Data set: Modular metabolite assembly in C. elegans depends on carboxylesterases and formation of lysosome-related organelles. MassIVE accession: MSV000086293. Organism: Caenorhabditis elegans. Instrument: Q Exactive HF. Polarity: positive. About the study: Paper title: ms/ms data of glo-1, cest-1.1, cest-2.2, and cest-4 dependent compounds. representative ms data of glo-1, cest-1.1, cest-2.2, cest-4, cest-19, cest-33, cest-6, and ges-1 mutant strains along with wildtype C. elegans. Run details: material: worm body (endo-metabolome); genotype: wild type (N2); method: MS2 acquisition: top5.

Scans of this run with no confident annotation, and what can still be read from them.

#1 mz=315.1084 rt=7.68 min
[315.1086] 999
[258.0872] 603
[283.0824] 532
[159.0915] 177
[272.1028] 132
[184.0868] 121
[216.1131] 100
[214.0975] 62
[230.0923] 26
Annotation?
Likely formula C15H14N4O4 ([M+H]+, ion C15H15N4O4+).

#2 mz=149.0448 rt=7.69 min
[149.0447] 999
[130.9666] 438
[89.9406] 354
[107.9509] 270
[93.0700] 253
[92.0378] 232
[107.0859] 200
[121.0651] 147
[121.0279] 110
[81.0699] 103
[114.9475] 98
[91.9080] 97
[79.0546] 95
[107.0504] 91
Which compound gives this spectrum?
By mass alone: 79.0546 C6H7+. Formula: undetermined. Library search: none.

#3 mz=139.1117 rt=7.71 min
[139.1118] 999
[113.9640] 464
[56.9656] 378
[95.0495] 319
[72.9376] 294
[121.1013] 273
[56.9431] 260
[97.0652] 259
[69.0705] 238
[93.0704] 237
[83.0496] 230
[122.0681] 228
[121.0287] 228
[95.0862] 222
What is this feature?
The ion is C9H15O+.

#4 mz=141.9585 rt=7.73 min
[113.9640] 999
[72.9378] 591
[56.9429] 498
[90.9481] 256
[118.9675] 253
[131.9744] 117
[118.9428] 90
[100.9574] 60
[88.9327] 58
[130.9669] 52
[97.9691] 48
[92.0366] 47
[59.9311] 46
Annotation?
Reads as inorganic or metal-containing ion. (p = 0.80)

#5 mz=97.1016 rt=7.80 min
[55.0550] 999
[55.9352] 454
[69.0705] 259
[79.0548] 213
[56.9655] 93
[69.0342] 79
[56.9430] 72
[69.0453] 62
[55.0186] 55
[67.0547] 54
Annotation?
Neutral losses: C2H4 to 69.0705, C3H6 to 55.0550. By mass alone: 69.0705 C5H9+, 67.0547 C5H7+. Formula: undetermined. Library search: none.

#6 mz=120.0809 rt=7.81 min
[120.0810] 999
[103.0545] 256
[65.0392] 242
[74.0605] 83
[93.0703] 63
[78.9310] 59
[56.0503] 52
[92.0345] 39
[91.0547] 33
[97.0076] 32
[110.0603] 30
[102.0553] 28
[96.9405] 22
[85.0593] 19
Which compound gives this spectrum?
Tentative composition C8H10N+. Possibly formed in the source. (p = 0.77).
Peak formulas, by exact mass: 56.0503: C3H6N+ (loss of C5H4) | 65.0392: C5H5+ (loss of C3H5N) | 91.0547: C7H7+ (loss of CH3N) | 93.0703: C7H9+ (loss of HCN) | 103.0545: C8H7+ (loss of NH3) | 120.0810: C8H10N+ (precursor)

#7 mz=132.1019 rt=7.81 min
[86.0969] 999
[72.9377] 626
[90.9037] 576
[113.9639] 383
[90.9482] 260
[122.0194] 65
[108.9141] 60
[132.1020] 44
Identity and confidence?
Tentatively Leucine, CC(C)CC(N)C(=O)O or a related isomer (C6H13NO2, [M+H]+). Much of the strong signal is not assigned to this ion.

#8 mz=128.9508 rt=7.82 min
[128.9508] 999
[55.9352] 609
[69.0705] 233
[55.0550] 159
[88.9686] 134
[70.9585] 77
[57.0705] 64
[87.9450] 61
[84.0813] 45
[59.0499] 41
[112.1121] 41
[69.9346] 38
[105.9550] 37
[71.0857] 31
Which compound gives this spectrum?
Reads as inorganic or metal-containing ion. A better scan would help confirm this. (p = 0.78)

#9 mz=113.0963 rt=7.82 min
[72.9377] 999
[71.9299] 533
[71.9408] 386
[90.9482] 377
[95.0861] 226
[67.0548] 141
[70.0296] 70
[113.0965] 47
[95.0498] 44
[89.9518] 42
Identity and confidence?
Tentative composition C7H13O+. Much of the strong signal is not assigned to this ion.

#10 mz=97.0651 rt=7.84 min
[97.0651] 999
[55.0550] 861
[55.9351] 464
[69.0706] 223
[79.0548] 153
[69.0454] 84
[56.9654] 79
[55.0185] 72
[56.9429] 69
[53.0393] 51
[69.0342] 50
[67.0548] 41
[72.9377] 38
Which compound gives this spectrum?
Tentative composition C6H9O+. (p = 0.81).
Peak formulas, by exact mass: 53.0393: C4H5+ (loss of C2H4O) | 55.0185: C3H3O+ (loss of C3H6) | 55.0550: C4H7+ (loss of C2H2O) | 67.0548: C5H7+ (loss of CH2O) | 69.0342: C4H5O+ (loss of C2H4) | 69.0706: C5H9+ (loss of CO) | 79.0548: C6H7+ (loss of H2O) | 97.0651: C6H9O+ (precursor)

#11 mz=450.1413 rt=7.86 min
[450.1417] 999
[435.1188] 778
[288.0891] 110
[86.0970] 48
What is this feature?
Neutral losses: C6H10O5 to 288.0891. By mass alone: 86.0970 C5H12N+. Formula: undetermined. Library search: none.

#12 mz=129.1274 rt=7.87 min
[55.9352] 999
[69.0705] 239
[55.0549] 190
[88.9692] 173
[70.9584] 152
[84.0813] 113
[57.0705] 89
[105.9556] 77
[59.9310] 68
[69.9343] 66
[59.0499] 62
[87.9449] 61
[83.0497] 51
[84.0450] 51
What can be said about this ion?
By mass alone: 84.0813 C5H10N+, 69.0705 C5H9+, 59.0499 C3H7O+, 57.0705 C4H9+, 55.0549 C4H7+. Formula: undetermined. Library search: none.

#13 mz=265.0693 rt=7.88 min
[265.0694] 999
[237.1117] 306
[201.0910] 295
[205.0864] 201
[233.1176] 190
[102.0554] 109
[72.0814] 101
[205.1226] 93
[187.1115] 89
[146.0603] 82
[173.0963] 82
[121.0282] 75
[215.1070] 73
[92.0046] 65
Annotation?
By mass alone: 102.0554 C4H8NO2+, 72.0814 C4H10N+. Formula: undetermined. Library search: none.

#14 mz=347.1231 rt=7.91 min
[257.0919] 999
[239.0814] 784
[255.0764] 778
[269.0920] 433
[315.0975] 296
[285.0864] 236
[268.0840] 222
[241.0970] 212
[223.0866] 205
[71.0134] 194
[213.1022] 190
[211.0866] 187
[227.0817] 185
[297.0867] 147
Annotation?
Likely formula C17H18N2O6 ([M+H]+, ion C17H19N2O6+). (p = 0.95).
Peak formulas, by exact mass: 71.0134: C3H3O2+ | 211.0866: C13H11N2O+ (loss of C4H8O5) | 213.1022: C13H13N2O+ (loss of C4H6O5) | 223.0866: C14H11N2O+ (loss of C3H8O5) | 227.0817: C13H11N2O2+ (loss of C4H8O4) | 239.0814: C14H11N2O2+ (loss of C3H8O4) | 241.0970: C14H13N2O2+ (loss of C3H6O4) | 255.0764: C14H11N2O3+ (loss of C3H8O3)

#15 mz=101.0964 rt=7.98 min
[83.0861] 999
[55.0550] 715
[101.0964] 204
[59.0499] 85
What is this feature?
Likely formula C6H12O ([M+H]+, ion C6H13O+). (p = 0.74).
Peak formulas, by exact mass: 55.0550: C4H7+ (loss of C2H6O) | 59.0499: C3H7O+ (loss of C3H6) | 83.0861: C6H11+ (loss of H2O) | 101.0964: C6H13O+ (precursor)

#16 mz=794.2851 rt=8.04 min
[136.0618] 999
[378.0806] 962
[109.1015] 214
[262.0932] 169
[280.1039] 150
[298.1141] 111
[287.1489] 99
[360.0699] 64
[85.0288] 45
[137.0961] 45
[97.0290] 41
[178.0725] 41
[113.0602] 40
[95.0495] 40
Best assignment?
By mass alone: 136.0618 C5H6N5+, 109.1015 C8H13+. Possible markers: 136.0618 (protonated adenine). Formula: undetermined. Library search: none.

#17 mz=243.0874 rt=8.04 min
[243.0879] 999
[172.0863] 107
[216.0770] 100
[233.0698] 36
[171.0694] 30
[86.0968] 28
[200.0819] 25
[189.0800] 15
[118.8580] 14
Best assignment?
Neutral losses: HCN to 216.0770, HNCO to 200.0819. Formula: undetermined. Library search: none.

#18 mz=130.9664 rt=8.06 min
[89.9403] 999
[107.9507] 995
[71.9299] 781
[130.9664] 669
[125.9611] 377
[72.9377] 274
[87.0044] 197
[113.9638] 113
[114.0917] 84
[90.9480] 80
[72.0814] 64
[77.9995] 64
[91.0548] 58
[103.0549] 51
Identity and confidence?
Reads as inorganic or metal-containing ion. (p = 0.80)

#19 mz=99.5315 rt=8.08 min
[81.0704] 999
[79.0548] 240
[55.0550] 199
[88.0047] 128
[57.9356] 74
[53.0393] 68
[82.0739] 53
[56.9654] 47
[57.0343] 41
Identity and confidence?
Formula: undetermined. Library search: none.

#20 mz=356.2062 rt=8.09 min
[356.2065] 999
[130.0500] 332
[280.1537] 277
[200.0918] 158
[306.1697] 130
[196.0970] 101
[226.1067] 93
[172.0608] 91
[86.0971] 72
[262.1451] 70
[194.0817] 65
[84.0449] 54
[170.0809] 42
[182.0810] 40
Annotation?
Tentative composition C18H30NO6+. (p = 0.70).
Peak formulas, by exact mass: 84.0449: C4H6NO+ | 86.0971: C5H12N+ | 130.0500: C5H8NO3+ | 170.0809: C8H12NO3+ (loss of C10H18O3) | 172.0608: C7H10NO4+ (loss of C11H20O2) | 182.0810: C9H12NO3+ (loss of C9H18O3) | 194.0817: C10H12NO3+ (loss of C8H18O3) | 196.0970: C10H14NO3+ (loss of C8H16O3) | 200.0918: C9H14NO4+ (loss of C9H16O2) | 262.1451: C15H20NO3+ (loss of C3H10O3) | 356.2065: C18H30NO6+ (precursor)

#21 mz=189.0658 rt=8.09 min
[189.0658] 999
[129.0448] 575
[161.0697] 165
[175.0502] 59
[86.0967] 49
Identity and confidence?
Neutral losses: C2H4O2 to 129.0448. Candidate ion formulas, none certain: C10H9N2O2+ (score 0.84, explains 46%). If C10H9N2O2+: fragments: 175.0502 C9H7N2O2+, 129.0448 C8H5N2+. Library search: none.

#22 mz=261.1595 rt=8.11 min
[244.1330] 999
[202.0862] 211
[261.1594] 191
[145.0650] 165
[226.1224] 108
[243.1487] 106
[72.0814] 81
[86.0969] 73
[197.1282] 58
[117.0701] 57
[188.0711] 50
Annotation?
Likely formula C15H20N2O2 ([M+H]+, ion C15H21N2O2+).

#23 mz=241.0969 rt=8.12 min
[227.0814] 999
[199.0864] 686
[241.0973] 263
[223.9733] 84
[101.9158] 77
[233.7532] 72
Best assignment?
[M+H]+ of C14H12N2O2; best candidate, uncertain: COC(=O)c1cc2c([nH]c3ccccc32)c(C)n1. (p = 0.58).
Ranked candidates for C14H12N2O2 [M+H]+: COC(=O)c1cc2c([nH]c3ccccc32)c(C)n1, p=0.58 | (1-methyl-9H-pyrido[3,4-b]indol-3-yl) acetate, CC(=O)Oc1cc2c([nH]c3ccccc32)c(C)n1, p=0.11 | methyl 1-methyl-5H-pyrido[4,3-b]indole-3-carboxylate, COC(=O)c1cc2[nH]c3ccccc3c2c(C)n1, p=0.09 | not listed, p=0.22
Peak formulas, by exact mass: 199.0864: C12H11N2O+ (loss of C2H2O) | 227.0814: C13H11N2O2+ (loss of CH2) | 241.0973: C14H13N2O2+ (precursor)

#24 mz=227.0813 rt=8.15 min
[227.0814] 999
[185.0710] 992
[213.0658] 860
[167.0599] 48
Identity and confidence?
[M+H]+ of C13H10N2O2; best candidate, uncertain: methyl 9H-pyrido[3,4-b]indole-3-carboxylate, COC(=O)c1cc2c(cn1)[nH]c1ccccc12. (p = 0.63).
Ranked candidates for C13H10N2O2 [M+H]+: methyl 9H-pyrido[3,4-b]indole-3-carboxylate, COC(=O)c1cc2c(cn1)[nH]c1ccccc12, p=0.63 | COC(=O)c1nccc2c1[nH]c1ccccc12, p=0.12 | not listed, p=0.25
Peak formulas, by exact mass: 185.0710: C11H9N2O+ (loss of C2H2O) | 213.0658: C12H9N2O2+ (loss of CH2) | 227.0814: C13H11N2O2+ (precursor)

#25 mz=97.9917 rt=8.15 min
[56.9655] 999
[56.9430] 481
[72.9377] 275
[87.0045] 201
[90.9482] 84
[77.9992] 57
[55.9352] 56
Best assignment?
Reads as inorganic or metal-containing ion. (p = 0.80)

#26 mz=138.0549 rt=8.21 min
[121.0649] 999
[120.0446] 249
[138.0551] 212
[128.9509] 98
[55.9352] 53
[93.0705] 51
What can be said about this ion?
The ion is C7H8NO2+. Much of the strong signal is not assigned to this ion.

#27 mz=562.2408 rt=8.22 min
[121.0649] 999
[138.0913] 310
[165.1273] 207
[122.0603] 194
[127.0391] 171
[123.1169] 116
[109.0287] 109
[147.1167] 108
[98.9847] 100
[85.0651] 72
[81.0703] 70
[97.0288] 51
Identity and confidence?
By mass alone: 127.0391 C6H7O3+, 123.1169 C9H15+, 122.0603 C7H8NO+, 121.0649 C8H9O+, 109.0287 C6H5O2+, 97.0288 C5H5O2+, 85.0651 C5H9O+, 81.0703 C6H9+. Formula: undetermined. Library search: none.

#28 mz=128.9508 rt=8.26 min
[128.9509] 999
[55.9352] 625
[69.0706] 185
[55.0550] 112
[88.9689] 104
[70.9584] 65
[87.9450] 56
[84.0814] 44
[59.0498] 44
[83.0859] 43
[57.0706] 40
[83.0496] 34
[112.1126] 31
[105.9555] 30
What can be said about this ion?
Reads as inorganic or metal-containing ion. (p = 0.80)

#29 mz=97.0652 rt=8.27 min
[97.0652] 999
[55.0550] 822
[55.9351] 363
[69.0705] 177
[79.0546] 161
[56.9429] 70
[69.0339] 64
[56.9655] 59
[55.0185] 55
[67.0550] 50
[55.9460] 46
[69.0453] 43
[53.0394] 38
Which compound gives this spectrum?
Tentative composition C6H9O+. (p = 0.81).
Peak formulas, by exact mass: 53.0394: C4H5+ (loss of C2H4O) | 55.0185: C3H3O+ (loss of C3H6) | 55.0550: C4H7+ (loss of C2H2O) | 67.0550: C5H7+ (loss of CH2O) | 69.0339: C4H5O+ (loss of C2H4) | 69.0705: C5H9+ (loss of CO) | 79.0546: C6H7+ (loss of H2O) | 97.0652: C6H9O+ (precursor)
